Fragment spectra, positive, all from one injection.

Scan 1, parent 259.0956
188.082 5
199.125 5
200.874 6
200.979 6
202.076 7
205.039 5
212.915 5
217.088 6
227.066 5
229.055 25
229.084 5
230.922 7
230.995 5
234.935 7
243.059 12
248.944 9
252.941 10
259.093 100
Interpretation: Precursor loses CH2O to 229.084. Formula: undetermined. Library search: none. Retention 10.3 min.

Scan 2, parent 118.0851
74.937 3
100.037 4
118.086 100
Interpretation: Best ion formula, uncertain: C5H12NO2+. Retention 10.4 min.

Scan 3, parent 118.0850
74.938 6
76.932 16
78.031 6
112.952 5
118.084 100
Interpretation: Reads as inorganic or metal-containing ion. This scan alone may not settle the call. Retention 10.5 min.

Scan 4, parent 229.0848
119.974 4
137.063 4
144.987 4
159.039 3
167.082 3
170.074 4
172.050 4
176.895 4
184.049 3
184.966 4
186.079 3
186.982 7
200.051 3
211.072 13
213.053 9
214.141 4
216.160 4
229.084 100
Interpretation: Composition C14H13O3+; not identified further. This scan alone may not settle the call. Retention 10.6 min.

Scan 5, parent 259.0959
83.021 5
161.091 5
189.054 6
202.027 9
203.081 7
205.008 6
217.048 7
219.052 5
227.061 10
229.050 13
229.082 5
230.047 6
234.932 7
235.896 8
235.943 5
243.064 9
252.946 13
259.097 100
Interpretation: C15H15O4+; most likely C15H14O4 as [M+H]+. No structure assigned. Retention 10.8 min.

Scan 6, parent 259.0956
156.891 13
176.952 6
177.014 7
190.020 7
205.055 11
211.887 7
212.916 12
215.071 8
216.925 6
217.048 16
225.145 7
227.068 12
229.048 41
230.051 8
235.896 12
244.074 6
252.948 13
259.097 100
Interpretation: Best ion formula, uncertain: C15H15O4+. Retention 10.8 min.

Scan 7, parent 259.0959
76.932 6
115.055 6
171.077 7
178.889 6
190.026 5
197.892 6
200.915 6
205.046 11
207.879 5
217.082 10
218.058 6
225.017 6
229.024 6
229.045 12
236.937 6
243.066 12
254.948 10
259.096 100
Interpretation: Best ion formula, uncertain: C15H15O4+. Retention 10.8 min.

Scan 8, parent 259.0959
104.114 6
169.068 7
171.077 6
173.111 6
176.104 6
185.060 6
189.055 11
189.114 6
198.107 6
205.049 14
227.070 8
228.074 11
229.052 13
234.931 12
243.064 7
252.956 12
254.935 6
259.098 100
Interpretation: Best ion formula, uncertain: C15H15O4+. Retention 10.8 min.

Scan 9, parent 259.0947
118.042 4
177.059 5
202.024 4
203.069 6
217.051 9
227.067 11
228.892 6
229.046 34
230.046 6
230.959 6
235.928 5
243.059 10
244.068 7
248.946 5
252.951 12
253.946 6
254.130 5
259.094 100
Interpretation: Composition C15H15O4+; not identified further. This scan alone may not settle the call. Retention 10.9 min.

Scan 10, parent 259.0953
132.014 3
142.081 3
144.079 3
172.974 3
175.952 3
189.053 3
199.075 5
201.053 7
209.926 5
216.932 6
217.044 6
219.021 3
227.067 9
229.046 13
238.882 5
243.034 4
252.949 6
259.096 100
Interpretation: Composition C15H15O4+; not identified further. This scan alone may not settle the call. Retention 10.9 min.

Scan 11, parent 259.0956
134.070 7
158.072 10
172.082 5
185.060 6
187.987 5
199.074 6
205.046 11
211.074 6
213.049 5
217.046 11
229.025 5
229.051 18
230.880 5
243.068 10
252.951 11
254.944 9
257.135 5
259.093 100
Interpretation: Precursor loses C2H4O2 to 199.074. Formula: undetermined. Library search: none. Retention 10.9 min.

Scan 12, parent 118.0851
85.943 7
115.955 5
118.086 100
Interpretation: Composition C5H12NO2+; not identified further. This scan alone may not settle the call. Retention 10.9 min.

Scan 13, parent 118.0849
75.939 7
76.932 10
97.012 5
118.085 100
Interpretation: Reads as inorganic or metal-containing ion. This scan alone may not settle the call. Retention 10.9 min.

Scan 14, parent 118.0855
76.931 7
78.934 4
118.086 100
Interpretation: Composition C5H12NO2+; not identified further. This scan alone may not settle the call. Retention 11.0 min.

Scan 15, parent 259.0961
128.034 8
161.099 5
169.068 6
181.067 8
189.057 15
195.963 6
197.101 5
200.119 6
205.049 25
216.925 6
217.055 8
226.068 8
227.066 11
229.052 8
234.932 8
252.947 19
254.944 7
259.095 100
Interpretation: Best ion formula, uncertain: C15H15O4+. Retention 11.0 min.

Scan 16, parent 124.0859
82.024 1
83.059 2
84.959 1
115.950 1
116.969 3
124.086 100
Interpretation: Composition C6H10N3+; not identified further. This scan alone may not settle the call. Retention 11.1 min.

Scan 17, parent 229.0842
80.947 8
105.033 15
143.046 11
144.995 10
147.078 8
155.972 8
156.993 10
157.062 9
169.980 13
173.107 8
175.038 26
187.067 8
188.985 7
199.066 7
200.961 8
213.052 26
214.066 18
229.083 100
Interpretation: Composition C14H13O3+; not identified further. This scan alone may not settle the call. Retention 11.2 min.

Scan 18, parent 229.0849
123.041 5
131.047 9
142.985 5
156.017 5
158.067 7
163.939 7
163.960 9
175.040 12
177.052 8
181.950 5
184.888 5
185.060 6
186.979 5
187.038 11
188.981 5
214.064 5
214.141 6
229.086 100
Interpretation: Composition C14H13O3+; not identified further. This scan alone may not settle the call. Retention 11.2 min.

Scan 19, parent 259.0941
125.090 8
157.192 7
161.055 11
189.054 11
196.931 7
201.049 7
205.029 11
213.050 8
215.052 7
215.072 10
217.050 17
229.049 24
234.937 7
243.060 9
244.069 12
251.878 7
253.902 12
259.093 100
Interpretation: Precursor loses C2H6O to 213.050. Formula: undetermined. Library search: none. Retention 11.2 min.

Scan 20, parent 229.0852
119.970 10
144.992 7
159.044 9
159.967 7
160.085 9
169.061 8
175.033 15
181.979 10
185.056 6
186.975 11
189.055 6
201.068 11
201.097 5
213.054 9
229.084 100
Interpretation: Composition C14H13O3+; not identified further. This scan alone may not settle the call. Retention 11.2 min.

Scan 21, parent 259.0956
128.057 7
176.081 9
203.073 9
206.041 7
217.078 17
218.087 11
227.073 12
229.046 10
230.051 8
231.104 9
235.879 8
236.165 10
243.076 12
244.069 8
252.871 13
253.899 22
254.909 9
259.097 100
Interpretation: Composition C15H15O4+; not identified further. This scan alone may not settle the call. Retention 11.2 min.

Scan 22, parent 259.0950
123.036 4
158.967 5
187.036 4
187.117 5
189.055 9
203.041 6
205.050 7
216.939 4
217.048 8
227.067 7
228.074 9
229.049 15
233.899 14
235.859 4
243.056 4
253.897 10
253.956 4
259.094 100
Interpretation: Composition C15H15O4+; not identified further. This scan alone may not settle the call. Retention 11.3 min.

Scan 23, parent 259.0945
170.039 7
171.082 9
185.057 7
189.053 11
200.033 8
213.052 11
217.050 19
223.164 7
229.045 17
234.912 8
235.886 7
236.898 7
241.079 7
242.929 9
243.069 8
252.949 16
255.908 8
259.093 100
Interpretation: Precursor loses C2H6O to 213.052. Formula: undetermined. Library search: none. Retention 11.3 min.

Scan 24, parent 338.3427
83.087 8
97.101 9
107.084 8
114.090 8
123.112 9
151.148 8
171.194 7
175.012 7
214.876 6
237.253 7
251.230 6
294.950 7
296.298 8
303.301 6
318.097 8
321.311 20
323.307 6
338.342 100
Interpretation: Composition C22H44NO+; not identified further. This scan alone may not settle the call. Retention 11.3 min.

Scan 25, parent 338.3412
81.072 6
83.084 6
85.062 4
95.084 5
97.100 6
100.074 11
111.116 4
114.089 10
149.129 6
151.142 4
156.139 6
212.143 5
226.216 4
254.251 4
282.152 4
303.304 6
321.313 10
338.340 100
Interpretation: Best ion formula, uncertain: C22H44NO+. Retention 11.3 min.

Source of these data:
Organism: Citrus sinensis
Mass spectrometer: maXis 4G
Preparation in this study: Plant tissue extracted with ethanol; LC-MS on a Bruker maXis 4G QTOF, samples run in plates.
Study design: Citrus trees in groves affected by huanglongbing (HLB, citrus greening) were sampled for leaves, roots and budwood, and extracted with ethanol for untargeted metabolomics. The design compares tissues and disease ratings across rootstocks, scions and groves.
Hlb disease rating: 3
Genotype: rootstock: Cleopatra Mandarin
Strain: Temple
Material: Budwood
Data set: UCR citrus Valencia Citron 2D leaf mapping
